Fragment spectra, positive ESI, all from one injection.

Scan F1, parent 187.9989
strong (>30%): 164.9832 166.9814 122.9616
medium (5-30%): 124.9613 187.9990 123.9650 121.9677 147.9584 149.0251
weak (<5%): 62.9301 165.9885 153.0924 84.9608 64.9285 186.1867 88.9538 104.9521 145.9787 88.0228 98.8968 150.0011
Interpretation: Likely inorganic or metal-containing ion. (p = 0.80). Eluted at 418 s.

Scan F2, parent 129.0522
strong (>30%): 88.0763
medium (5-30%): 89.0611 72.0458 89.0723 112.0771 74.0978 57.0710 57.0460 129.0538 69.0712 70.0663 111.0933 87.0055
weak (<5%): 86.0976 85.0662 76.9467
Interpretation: By mass alone: 89.0611 C4H9O2+, 57.0710 C4H9+. Possible markers: 89.0611 (polyethylene glycol unit). Formula: undetermined. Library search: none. Eluted at 413 s.

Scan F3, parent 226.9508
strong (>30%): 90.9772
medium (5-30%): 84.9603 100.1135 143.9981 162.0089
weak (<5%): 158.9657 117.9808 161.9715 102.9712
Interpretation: Likely inorganic or metal-containing ion. (p = 0.80). Eluted at 422 s.

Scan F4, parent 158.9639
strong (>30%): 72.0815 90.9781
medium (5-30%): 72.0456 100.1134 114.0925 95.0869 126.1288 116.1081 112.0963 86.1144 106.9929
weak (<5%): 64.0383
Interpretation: Formula: undetermined. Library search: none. Eluted at 423 s.

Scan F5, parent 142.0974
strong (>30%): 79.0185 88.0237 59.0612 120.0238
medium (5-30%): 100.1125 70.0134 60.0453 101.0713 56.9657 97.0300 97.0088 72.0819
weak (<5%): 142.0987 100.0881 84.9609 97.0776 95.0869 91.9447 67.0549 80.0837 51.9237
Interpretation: C6H12N3O+; most likely C6H11N3O as [M+H]+. No structure assigned. Some main peaks are unassigned, so the spectrum may be mixed. Eluted at 421 s.

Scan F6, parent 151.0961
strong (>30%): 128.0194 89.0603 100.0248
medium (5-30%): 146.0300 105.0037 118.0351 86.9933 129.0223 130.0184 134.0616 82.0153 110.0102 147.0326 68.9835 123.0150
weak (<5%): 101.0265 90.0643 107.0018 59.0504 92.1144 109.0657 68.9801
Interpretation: Ion formula C6H15O4+; adduct and structure open. Some main peaks are unassigned, so the spectrum may be mixed. Eluted at 420 s.

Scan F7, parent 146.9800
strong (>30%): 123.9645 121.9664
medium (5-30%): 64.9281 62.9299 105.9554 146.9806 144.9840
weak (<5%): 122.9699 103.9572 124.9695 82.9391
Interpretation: Likely inorganic or metal-containing ion. (p = 0.80). Eluted at 413 s.

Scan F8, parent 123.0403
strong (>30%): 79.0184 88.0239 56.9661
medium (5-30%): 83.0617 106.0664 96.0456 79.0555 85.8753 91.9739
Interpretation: Formula: undetermined. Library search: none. Eluted at 418 s.

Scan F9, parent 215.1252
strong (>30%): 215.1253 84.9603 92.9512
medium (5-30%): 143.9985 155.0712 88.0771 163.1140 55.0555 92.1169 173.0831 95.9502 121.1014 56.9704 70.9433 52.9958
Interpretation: Formula: undetermined. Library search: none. Eluted at 418 s.

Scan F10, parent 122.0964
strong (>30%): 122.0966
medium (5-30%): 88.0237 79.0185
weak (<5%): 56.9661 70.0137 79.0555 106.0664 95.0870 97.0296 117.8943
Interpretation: Ion formula C8H12N+; adduct and structure open. This scan alone may not settle the call. Eluted at 416 s.

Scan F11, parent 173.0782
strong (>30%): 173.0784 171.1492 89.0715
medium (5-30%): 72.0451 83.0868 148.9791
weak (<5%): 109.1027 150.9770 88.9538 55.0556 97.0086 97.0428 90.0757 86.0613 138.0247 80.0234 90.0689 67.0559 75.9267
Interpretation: Ion formula C6H14NaO4+; adduct and structure open. Another ion of the same compound would help confirm this. Eluted at 415 s.

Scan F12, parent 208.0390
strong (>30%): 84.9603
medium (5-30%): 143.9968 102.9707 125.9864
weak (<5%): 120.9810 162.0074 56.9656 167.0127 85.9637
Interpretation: Reads as calcium adduct ion (CaC7H10N3O2+). (p = 0.80). Eluted at 423 s.

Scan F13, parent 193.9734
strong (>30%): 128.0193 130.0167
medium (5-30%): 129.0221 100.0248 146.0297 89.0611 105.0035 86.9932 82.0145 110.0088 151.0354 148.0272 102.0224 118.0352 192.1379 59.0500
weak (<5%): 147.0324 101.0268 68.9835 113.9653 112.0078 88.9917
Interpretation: Formula: undetermined. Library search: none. Eluted at 416 s.

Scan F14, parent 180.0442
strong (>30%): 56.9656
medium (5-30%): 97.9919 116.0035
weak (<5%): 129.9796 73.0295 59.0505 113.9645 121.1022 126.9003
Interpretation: Reads as calcium adduct ion (CaC6H10N3O+). (p = 0.62). Eluted at 417 s.

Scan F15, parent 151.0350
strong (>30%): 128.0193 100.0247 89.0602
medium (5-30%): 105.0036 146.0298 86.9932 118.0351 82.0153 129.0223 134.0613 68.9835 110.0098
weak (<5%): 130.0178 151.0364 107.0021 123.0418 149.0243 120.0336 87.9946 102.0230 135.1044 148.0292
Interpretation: Reads as magnesium adduct ion (MgC5H7N2O2+). (p = 0.79). Eluted at 424 s.

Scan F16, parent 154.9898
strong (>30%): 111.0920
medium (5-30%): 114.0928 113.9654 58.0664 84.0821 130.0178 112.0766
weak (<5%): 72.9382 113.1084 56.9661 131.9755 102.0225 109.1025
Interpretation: Formula: undetermined. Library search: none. Eluted at 420 s.

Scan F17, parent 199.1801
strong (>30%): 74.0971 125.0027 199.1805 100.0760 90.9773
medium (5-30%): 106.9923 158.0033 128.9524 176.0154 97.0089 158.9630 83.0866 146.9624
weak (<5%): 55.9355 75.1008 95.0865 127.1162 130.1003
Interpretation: C11H23N2O+; most likely C11H22N2O as [M+H]+. No structure assigned. Eluted at 420 s.

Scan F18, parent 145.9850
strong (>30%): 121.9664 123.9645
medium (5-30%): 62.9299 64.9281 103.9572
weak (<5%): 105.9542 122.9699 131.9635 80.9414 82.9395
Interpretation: Likely inorganic or metal-containing ion. (p = 0.80). Eluted at 419 s.

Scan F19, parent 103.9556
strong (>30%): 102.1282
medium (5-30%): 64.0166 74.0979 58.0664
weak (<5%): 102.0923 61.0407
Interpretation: Formula: undetermined. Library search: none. Eluted at 414 s.

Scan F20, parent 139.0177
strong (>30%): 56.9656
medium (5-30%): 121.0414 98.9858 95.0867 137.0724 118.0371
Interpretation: Reads as calcium adduct ion (CaC4H7N2O+). This scan alone may not settle the call. (p = 0.90). Eluted at 415 s.

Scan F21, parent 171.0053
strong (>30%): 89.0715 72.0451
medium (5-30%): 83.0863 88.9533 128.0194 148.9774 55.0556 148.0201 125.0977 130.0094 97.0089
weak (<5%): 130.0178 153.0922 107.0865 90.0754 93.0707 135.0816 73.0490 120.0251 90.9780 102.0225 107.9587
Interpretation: Formula: undetermined. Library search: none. Eluted at 419 s.

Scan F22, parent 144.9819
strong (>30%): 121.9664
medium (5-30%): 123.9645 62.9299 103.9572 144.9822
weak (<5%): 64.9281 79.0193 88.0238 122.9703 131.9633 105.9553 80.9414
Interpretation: Likely inorganic or metal-containing ion. (p = 0.80). Eluted at 422 s.

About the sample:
Source given for the study: Law enforcement seizures, Powder
Sample: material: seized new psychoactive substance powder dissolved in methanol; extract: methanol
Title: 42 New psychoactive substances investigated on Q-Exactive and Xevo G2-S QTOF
Keywords: new psychoactive substances, NPS, data dependent acquisition, data independent acquisition
